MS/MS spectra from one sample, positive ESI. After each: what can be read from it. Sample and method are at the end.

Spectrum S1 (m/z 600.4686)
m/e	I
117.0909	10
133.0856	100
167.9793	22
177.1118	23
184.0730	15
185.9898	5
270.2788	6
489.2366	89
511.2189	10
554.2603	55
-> Likely Polidocanol, CCCCCCCCCCCCOCCOCCOCCOCCOCCOCCOCCOCCOCCO or a close isomer (C30H62O10, [M+NH4]+). tR 16.6 min.

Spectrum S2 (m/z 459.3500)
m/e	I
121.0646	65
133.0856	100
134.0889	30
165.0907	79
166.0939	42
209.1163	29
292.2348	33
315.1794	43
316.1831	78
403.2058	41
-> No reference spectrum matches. Formula: undetermined. tR 16.6 min.

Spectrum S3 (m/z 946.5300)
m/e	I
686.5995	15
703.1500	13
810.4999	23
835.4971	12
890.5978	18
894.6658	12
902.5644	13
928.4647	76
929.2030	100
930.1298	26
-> Best ion formula, uncertain: C47H80NO18+. A better scan would help confirm this. Some main peaks are unassigned, so the spectrum may be mixed. tR 18.6 min.

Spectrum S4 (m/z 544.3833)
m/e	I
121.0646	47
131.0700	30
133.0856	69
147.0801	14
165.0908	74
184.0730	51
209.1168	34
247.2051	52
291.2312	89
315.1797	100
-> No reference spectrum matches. Candidate ion formulas, none certain: C29H54NO8+ (100% of fragment height). Under C29H54NO8+: main product ions: 315.1797 C16H27O6+, 291.2312 C19H31O2+, 247.2051 C17H27O+, 165.0908 C10H13O2+. tR 16.7 min.

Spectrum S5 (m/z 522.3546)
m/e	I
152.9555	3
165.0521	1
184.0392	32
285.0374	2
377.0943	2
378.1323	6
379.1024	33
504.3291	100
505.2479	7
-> Composition C26H53NO7P+; not identified further. A better scan would help confirm this. Some main peaks are unassigned, so the spectrum may be mixed. tR 18.4 min.

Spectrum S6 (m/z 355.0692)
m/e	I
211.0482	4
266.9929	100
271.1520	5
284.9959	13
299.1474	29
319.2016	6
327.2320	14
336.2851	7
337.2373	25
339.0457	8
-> Reads as siloxane background ion. A better scan would help confirm this. tR 18.2 min.

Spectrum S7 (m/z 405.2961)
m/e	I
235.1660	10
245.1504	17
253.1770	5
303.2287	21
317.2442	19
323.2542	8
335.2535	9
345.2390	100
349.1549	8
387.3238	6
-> Best ion formula, uncertain: C23H42NaO4+. This ion alone may not settle the call. tR 17.5 min.

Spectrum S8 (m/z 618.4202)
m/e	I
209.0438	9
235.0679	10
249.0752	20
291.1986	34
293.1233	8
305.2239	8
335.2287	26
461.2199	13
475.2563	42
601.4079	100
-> Best ion formula, uncertain: C32H60NO10+. A better scan would help confirm this. tR 17.2 min.

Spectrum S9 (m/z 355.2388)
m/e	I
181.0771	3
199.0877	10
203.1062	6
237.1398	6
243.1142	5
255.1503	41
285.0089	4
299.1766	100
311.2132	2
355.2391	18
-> Probably not a sample metabolite as such: calcium adduct ion, CaC18H37NO3+. tR 16.7 min.

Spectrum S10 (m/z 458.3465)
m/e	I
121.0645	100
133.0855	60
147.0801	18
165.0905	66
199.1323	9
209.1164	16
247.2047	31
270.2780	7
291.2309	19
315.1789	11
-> Fragments: 165.0905 C10H13O2+, 121.0645 C8H9O+. [M+NH4]+ of C25H44O6; a weak lead is CCCCCCC(C)(C)c1ccc(OCCOCCOCCOCCOCCO)cc1 or something close to it. Class: Benzene and substituted derivatives. tR 16.7 min.
Chance of each structure for C25H44O6 [M+NH4]+: 0.32 CCCCCCC(C)(C)c1ccc(OCCOCCOCCOCCOCCO)cc1; 0.11 CCCCCCCCCc1ccc(OCCOCCOCCOCCOCCO)cc1; 0.04 CCCCCC(C)(CC)c1ccc(OCCOCCOCCOCCOCCO)cc1; 0.04 CCC(C)CCC(CC)c1ccc(OCCOCCOCCOCCOCCO)cc1; 0.49 something else

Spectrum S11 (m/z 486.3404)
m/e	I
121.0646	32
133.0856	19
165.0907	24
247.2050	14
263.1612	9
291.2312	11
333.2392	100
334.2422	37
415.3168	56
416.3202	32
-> Assigned ions: 291.2312 C19H31O2+, 247.2050 C17H27O+, 165.0907 C10H13O2+, 121.0646 C8H9O+. C26H48NO7+; most likely C26H44O7 as [M+NH4]+. No structure assigned. Some main peaks are unassigned, so the spectrum may be mixed. tR 16.8 min.

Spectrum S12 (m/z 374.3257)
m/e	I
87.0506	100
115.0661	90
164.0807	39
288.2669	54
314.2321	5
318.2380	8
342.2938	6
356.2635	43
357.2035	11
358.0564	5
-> Best ion formula, uncertain: C21H44NO4+. A better scan would help confirm this. Some main peaks are unassigned, so the spectrum may be mixed. tR 17.1 min.

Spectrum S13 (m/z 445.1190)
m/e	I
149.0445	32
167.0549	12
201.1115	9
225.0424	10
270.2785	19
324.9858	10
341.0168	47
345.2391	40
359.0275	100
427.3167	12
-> Reads as siloxane background ion. tR 18.2 min.

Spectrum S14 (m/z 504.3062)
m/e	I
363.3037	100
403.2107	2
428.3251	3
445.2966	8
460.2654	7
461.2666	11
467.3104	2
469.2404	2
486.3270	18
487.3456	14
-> Probably LPE 20:3, C25H46NO7P, as [M+H]+. A better scan would help confirm this. tR 18.1 min.

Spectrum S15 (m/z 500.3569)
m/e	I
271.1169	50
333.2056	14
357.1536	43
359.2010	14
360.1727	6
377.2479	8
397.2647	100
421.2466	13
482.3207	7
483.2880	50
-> Best ion formula, uncertain: C27H50NO7+. A better scan would help confirm this. tR 17.1 min.

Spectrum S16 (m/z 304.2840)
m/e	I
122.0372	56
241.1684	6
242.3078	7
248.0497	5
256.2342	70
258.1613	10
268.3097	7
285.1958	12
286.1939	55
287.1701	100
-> Best ion formula, uncertain: C17H38NO3+. Some main peaks are unassigned, so the spectrum may be mixed. tR 18.3 min.

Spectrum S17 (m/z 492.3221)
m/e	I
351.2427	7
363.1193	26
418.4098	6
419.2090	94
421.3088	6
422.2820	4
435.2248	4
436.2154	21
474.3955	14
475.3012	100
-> Best ion formula, uncertain: C28H47NO4P+. This ion alone may not settle the call. Some main peaks are unassigned, so the spectrum may be mixed. tR 17.3 min.

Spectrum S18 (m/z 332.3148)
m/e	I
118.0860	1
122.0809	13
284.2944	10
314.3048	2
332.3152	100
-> Main product ions: 284.2944 C18H38NO+, 122.0809 C4H12NO3+. Best ion formula, uncertain: C19H42NO3+. tR 17.3 min.

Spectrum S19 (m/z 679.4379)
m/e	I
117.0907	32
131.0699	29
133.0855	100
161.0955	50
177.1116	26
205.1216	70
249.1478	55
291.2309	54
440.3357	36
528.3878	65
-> Best ion formula, uncertain: C33H63N2O12+. tR 16.6 min.

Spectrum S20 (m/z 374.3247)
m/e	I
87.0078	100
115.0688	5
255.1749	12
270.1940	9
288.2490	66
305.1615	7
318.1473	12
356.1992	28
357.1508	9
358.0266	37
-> Best ion formula, uncertain: C21H44NO4+. Some main peaks are unassigned, so the spectrum may be mixed. tR 18.1 min.

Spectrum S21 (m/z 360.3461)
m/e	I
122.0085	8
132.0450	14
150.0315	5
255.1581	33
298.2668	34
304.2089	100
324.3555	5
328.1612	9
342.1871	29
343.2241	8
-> Best ion formula, uncertain: C21H46NO3+. Some main peaks are unassigned, so the spectrum may be mixed. tR 18.7 min.

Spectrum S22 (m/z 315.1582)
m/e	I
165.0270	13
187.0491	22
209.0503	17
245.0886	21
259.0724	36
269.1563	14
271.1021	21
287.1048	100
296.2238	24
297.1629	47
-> Best ion formula, uncertain: C19H23O4+. A better scan would help confirm this. Some main peaks are unassigned, so the spectrum may be mixed. tR 17.6 min.

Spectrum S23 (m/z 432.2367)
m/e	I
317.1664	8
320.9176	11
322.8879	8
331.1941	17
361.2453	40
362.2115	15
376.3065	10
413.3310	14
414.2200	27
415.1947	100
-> Best ion formula, uncertain: C24H34NO6+. A better scan would help confirm this. Some main peaks are unassigned, so the spectrum may be mixed. tR 16.9 min.

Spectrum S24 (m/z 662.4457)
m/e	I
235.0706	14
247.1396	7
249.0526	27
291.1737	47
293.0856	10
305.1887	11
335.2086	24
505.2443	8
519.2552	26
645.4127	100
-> Composition C34H64NO11+; not identified further. A better scan would help confirm this. tR 16.9 min.

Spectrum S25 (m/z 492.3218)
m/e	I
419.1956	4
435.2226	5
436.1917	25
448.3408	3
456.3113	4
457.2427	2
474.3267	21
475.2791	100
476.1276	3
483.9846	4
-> Best ion formula, uncertain: C28H47NO4P+. This ion alone may not settle the call. Some main peaks are unassigned, so the spectrum may be mixed. tR 18.4 min.

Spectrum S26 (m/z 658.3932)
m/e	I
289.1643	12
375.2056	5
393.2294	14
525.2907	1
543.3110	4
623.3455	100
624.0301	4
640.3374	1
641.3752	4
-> Best ion formula, uncertain: C37H56NO9+. A better scan would help confirm this. tR 18.5 min.

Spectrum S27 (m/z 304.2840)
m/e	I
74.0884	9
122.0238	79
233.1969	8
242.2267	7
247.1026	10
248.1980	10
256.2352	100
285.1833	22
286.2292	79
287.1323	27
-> Best ion formula, uncertain: C17H38NO3+. A better scan would help confirm this. Some main peaks are unassigned, so the spectrum may be mixed. tR 17.2 min.

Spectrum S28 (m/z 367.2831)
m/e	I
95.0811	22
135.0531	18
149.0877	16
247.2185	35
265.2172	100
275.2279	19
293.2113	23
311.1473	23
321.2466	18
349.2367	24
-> Main product ions: 293.2113 C18H29O3+, 265.2172 C17H29O2+. Best ion formula, uncertain: C22H39O4+. Some main peaks are unassigned, so the spectrum may be mixed. tR 18.6 min.

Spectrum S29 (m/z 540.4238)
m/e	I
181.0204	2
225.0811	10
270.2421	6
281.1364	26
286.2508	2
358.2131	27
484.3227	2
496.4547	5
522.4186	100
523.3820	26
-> Best ion formula, uncertain: C31H58NO6+. A better scan would help confirm this. tR 18.4 min.

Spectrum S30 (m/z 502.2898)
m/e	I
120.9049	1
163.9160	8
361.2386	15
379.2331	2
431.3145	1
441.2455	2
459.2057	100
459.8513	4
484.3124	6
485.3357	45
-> Composition C23H46NNaO7P+; not identified further. A better scan would help confirm this. Some main peaks are unassigned, so the spectrum may be mixed. tR 18.1 min.

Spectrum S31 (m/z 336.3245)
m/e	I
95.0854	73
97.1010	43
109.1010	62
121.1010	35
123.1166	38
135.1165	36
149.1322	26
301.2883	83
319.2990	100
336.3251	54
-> Fragments: 319.2990 C22H39O+, 301.2883 C22H37+, 95.0854 C7H11+. Tentatively the lipid FA 22:2 amide (C22H41NO, [M+H]+). tR 18.4 min.

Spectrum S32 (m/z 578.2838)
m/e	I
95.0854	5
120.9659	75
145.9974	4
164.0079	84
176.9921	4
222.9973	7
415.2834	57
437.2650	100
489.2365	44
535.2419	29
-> Fragment formulas: 535.2419 C26H41NaO8P+, 222.9973 C4H9NaO7P+, 164.0079 C2H8NNaO4P+. Best ion formula, uncertain: C28H46NNaO8P+. tR 16.7 min.

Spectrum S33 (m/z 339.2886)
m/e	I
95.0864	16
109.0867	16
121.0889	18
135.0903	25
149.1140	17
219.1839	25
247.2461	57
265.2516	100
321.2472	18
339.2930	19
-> Composition C21H39O3+; not identified further. Some main peaks are unassigned, so the spectrum may be mixed. tR 18.2 min.

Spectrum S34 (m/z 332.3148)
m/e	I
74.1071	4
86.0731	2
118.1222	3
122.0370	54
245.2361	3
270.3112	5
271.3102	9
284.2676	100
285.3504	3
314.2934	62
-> Best ion formula, uncertain: C19H42NO3+. A better scan would help confirm this. tR 18.3 min.

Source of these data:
Organism: Homo sapiens
Instrument: LTQ Orbitrap Velos
Study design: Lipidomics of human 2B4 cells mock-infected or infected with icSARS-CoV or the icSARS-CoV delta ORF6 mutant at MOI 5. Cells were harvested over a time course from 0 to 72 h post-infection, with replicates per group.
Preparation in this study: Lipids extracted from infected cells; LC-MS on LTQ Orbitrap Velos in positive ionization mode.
Material: cells
Strain: 2B4
Treatment: icSARS-CoV infection
Method: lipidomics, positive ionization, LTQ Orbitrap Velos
Time: 72 h post-infection
Dose: MOI 5
Study: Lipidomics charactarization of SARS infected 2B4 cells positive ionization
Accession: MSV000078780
